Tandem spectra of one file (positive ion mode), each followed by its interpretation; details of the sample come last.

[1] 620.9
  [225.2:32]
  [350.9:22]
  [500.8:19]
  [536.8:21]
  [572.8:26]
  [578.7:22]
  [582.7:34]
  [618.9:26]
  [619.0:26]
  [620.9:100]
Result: Likely inorganic or metal-containing ion. Confidence 0.65. Elutes at 9.6 min.

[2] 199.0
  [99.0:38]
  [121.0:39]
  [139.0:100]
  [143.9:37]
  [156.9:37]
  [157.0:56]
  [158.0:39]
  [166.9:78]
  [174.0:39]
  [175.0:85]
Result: Likely inorganic or metal-containing ion. Confidence 0.65. Elutes at 8.4 min.

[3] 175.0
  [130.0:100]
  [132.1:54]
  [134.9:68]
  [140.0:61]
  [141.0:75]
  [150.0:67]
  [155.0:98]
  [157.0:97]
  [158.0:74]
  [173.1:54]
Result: Likely inorganic or metal-containing ion. Confidence 0.65. Elutes at 8.0 min.

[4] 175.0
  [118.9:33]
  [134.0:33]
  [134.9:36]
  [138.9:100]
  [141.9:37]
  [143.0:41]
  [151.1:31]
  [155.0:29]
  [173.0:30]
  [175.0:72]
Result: Likely inorganic or metal-containing ion. Confidence 0.65. Elutes at 8.6 min.

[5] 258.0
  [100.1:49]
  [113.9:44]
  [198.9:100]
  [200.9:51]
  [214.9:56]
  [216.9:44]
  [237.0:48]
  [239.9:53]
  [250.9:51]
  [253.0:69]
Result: Likely inorganic or metal-containing ion. Confidence 0.65. Elutes at 8.3 min.

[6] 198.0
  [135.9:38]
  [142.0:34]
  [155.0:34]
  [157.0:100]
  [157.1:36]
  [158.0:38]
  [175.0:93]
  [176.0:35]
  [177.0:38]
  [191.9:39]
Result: Likely inorganic or metal-containing ion. Confidence 0.65. Elutes at 8.1 min.

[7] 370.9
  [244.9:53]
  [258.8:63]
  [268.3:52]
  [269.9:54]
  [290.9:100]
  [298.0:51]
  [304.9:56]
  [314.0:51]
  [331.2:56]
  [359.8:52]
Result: Likely inorganic or metal-containing ion. Confidence 0.65. Elutes at 7.7 min.

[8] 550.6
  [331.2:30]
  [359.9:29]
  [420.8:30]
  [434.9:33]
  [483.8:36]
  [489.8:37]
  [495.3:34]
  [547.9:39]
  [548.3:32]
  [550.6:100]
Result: Likely inorganic or metal-containing ion. Confidence 0.65. Elutes at 10.1 min.

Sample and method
Study organism: Montastraea annularis
MS platform: maXis
Study design: Microbial isolates associated with the coral Montastraea annularis were profiled by mass spectrometry for molecular networking. The runs include isolate extracts, a media blank and a solvent blank.
Sample metadata: method: maXis
Project: M annularis microbial community isolates
Keywords: proteomics
Repository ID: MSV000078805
